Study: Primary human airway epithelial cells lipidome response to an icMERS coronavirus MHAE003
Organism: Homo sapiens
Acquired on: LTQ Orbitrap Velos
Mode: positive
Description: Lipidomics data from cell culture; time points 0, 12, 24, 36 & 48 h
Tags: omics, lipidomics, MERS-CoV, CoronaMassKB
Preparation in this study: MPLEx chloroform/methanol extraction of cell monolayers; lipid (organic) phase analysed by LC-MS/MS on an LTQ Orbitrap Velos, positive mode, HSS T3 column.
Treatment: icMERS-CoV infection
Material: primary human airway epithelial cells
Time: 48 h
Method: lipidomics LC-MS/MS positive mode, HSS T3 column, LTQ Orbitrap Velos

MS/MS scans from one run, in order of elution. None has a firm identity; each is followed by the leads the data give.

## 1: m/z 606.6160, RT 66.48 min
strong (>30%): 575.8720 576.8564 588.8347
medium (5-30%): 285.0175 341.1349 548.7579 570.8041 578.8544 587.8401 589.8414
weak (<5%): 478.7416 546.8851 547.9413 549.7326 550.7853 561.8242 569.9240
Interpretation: Best ion formula, uncertain: C40H80NO2+. This scan alone may not settle the call.

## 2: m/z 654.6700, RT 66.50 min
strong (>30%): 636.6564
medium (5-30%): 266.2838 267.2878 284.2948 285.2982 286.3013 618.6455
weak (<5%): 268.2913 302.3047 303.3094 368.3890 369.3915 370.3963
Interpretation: Reads as inorganic or metal-containing ion. This scan alone may not settle the call.

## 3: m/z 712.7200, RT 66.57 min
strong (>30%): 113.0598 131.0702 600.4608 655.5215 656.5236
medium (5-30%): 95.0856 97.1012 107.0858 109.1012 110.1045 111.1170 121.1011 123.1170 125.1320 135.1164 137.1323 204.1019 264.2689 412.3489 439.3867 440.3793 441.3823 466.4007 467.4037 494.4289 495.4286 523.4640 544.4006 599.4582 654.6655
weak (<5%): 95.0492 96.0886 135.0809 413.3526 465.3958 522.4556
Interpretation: By mass alone: 137.1323 C10H17+, 135.1164 C10H15+, 125.1320 C9H17+, 123.1170 C9H15+, 121.1011 C9H13+, 111.1170 C8H15+, 109.1012 C8H13+, 107.0858 C8H11+, 97.1012 C7H13+, 95.0856 C7H11+.

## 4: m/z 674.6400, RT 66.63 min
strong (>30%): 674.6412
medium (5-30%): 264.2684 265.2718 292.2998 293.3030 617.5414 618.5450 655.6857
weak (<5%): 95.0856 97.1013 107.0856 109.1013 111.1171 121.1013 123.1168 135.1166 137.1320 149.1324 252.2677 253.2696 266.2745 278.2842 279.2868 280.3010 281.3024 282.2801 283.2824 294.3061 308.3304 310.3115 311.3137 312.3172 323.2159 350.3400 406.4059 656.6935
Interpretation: Ion formula C42H85NNaO3+; adduct and structure open. Another ion of the same compound would help confirm this.

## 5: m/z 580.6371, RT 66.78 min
strong (>30%): 580.6396 [precursor]
medium (5-30%): 268.3000 [C18H38N+] 272.2949 [C17H38NO+] 296.3312 [C20H42N+] 300.3261 [C19H42NO+] 324.3625 [C22H46N+] 328.3575 [C21H46NO+] 356.3885 [C23H50NO+]
weak (<5%): 95.0857 [C7H11+] 97.1013 109.1013 111.1169 123.1167 171.1129 254.2842 [C17H36N+] 282.3155 [C19H40N+] 284.2954 284.3311 285.2988 298.3105 [C19H40NO+] 310.3466 [C21H44N+] 338.3774 [C23H48N+] 352.3935 [C24H50N+] 519.5477 550.5917 [C37H76NO+] 562.6313 [C39H80N+]
Interpretation: Likely formula C39H81NO ([M+H]+, ion C39H82NO+).

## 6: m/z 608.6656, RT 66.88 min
strong (>30%): 608.6708 [precursor]
weak (<5%): 253.2530 [C17H33O+] 267.2688 [C18H35O+] 309.3159 [C21H41O+] 323.3312 [C22H43O+] 562.5952 578.6261 [C39H80NO+] 590.6118 590.6884 591.6691
Interpretation: Best ion formula, uncertain: C41H86NO+.

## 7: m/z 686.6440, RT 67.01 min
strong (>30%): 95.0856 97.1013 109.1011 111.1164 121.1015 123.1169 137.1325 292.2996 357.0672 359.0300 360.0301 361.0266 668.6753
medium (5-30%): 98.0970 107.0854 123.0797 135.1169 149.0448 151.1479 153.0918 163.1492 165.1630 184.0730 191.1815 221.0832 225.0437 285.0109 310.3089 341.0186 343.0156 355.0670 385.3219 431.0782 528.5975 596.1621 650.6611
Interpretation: Ranked ion formulas (unconfirmed): C45H84NO3+ 0.54. Assuming C45H84NO3+: main product ions: 310.3089 C20H40NO+, 292.2996 C20H38N+, 165.1630 C12H21+, 163.1492 C12H19+, 153.0918 C9H13O2+, 151.1479 C11H19+, 137.1325 C10H17+, 135.1169 C10H15+, 123.1169 C9H15+, 123.0797 C8H11O+, 121.1015 C9H13+, 111.1164 C8H15+, 109.1011 C8H13+, 107.0854 C8H11+, 97.1013 C7H13+, 95.0856 C7H11+.

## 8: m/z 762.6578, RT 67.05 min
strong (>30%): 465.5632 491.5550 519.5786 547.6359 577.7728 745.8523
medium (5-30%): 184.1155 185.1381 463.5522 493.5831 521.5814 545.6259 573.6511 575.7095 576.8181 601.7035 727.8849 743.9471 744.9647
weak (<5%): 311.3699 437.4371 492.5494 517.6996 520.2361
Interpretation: Ion formula C47H88NO6+; adduct and structure open. This scan alone may not settle the call.

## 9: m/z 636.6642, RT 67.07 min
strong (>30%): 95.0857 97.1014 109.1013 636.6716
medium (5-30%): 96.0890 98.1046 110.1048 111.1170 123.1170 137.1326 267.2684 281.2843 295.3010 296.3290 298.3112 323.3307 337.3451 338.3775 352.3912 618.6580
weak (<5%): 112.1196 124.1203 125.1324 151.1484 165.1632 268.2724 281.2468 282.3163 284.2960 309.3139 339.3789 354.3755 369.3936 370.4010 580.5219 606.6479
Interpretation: Ranked ion formulas (unconfirmed): C42H86NO2+ 0.75. Assuming C42H86NO2+: fragments: 618.6580 C42H84NO+, 354.3755 C23H48NO+, 338.3775 C23H48N+, 337.3451 C23H45O+, 323.3307 C22H43O+, 309.3139 C21H41O+, 298.3112 C19H40NO+, 295.3010 C20H39O+, 284.2960 C18H38NO+, 282.3163 C19H40N+, 281.2843 C19H37O+, 281.2468 C18H33O2+, 267.2684 C18H35O+, 165.1632 C12H21+, 151.1484 C11H19+, 137.1326 C10H17+, 125.1324 C9H17+, 123.1170 C9H15+, 111.1170 C8H15+, 109.1013 C8H13+, 97.1014 C7H13+, 95.0857 C7H11+. Precursor loses H2O to 618.6580.

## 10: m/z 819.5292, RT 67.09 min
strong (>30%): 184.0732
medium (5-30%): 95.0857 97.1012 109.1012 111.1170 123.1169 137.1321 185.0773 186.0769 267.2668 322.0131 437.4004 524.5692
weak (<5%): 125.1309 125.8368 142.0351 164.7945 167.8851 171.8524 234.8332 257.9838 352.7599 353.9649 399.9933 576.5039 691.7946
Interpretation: By mass alone: 137.1321 C10H17+, 123.1169 C9H15+, 111.1170 C8H15+, 109.1012 C8H13+, 97.1012 C7H13+, 95.0857 C7H11+.

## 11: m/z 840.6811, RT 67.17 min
strong (>30%): 451.4147 [C29H55O3+]
medium (5-30%): 95.0856 [C7H11+] 184.0732 [C5H15NO4P+] 292.2996 [C20H38N+] 377.3774 [C26H49O+] 390.2762 [C20H41NO4P+]
weak (<5%): 97.1013 [C7H13+] 109.1010 111.1169 123.1171 207.9981 359.3675 423.3838 449.3995 775.5444
Interpretation: A weak lead: PE O-44:3, C49H94NO7P, [M+H]+.

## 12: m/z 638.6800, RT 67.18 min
strong (>30%): 638.6850 [precursor]
medium (5-30%): 97.1015 [C7H13+] 283.2636 [C18H35O2+] 296.3311 [C20H42N+] 300.3258 [C19H42NO+] 310.3109 [C20H40NO+] 338.3430 [C22H44NO+] 352.3920 [C24H50N+] 356.3888 [C23H50NO+] 366.3744 620.6768
weak (<5%): 95.0858 [C7H11+] 109.1014 [C8H13+] 111.1166 [C8H15+] 123.1170 [C9H15+] 125.1332 [C9H17+] 135.0806 282.2784 [C18H36NO+] 282.3156 [C19H40N+] 284.3335 [C19H42N+] 298.3096 [C19H40NO+] 310.3476 [C21H44N+] 311.2930 [C20H39O2+] 324.3271 [C21H42NO+] 326.3415 [C21H44NO+] 340.3932 [C23H50N+] 354.3741 [C23H48NO+] 368.3518 382.3687 424.4162 565.6150 574.6260 [C40H80N+] 592.5860 602.6211 604.6233 606.6202
Interpretation: Best ion formula, uncertain: C42H88NO2+. This scan alone may not settle the call.

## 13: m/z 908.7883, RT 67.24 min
strong (>30%): 538.5920 [C36H76NO+] 539.5957
medium (5-30%): 95.0856 [C7H11+] 109.1013 [C8H13+] 121.1015 [C9H13+] 123.1174 [C9H15+] 184.0735 339.2890 [C21H39O3+] 370.4043 [C24H52NO+] 577.5262 625.5226 626.5253
weak (<5%): 137.0933 149.0973 159.1184 165.0234 175.1496 189.1854 336.7283 438.9344 551.4933 569.4913 613.2936 637.2251 644.5471 816.0088 843.5797 880.4671
Interpretation: Best ion formula, uncertain: C55H106NO8+. The call may need more than this one scan.

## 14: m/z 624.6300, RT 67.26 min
strong (>30%): 267.2681 [C18H35O+] 268.2717 282.2792 [C18H36NO+] 300.2897 [C18H38NO2+] 324.3345 368.3888 [C24H50NO+]
medium (5-30%): 269.2745 296.3300 [C20H42N+] 323.3306 [C22H43O+] 325.3373 352.3932 [C24H50N+] 606.6094
weak (<5%): 95.0859 97.1013 109.1014 252.2688 264.2687 270.2789 300.3258 [C19H42NO+] 356.3900 357.3942 588.6051
Interpretation: Probably Cer 40:0;O2, C40H81NO3, as [M+H]+.

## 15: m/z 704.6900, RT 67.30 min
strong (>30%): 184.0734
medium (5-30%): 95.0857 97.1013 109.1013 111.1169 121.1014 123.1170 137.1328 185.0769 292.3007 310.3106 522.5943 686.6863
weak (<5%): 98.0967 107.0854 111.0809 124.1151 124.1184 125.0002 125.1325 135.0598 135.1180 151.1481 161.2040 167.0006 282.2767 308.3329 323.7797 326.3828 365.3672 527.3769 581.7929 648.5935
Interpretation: By mass alone: 137.1328 C10H17+, 123.1170 C9H15+, 121.1014 C9H13+, 111.1169 C8H15+, 109.1013 C8H13+, 97.1013 C7H13+, 95.0857 C7H11+.
